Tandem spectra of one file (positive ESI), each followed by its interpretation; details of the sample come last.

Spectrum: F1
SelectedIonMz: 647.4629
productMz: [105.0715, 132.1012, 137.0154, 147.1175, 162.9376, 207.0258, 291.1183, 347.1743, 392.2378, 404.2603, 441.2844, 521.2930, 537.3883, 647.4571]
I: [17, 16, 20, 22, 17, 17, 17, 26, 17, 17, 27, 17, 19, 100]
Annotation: Ion formula C42H64O3P+; adduct and structure open. A better scan would help confirm this. Elutes at 9.1 min.

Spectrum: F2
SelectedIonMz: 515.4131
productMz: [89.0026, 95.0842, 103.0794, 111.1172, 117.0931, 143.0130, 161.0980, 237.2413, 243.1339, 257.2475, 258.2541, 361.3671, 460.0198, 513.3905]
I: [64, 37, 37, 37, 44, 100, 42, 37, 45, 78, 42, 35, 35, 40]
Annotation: Best ion formula, uncertain: C30H59O4S+. A better scan would help confirm this. Elutes at 7.4 min.

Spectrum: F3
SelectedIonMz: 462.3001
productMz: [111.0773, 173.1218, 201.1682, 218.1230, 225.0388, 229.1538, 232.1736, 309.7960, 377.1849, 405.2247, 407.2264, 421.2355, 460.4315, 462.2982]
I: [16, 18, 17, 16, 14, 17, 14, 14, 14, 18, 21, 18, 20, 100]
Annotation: Best ion formula, uncertain: C28H41NNaO3+. Another ion of the same compound would help confirm this. Elutes at 7.3 min.

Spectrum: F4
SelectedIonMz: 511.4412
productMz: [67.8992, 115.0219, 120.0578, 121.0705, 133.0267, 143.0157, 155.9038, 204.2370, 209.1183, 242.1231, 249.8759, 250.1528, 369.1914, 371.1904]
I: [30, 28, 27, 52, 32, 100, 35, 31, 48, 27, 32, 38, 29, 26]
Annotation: Ion formula C32H55N4O+; adduct and structure open. A better scan would help confirm this. Some main peaks are unassigned, so the spectrum may be mixed. Elutes at 6.6 min.

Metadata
Acquired on: maXis
Extract: methanol
Run type: standard
Dose: 10 µM
Dataset: NIH Pharmacologically Active Library
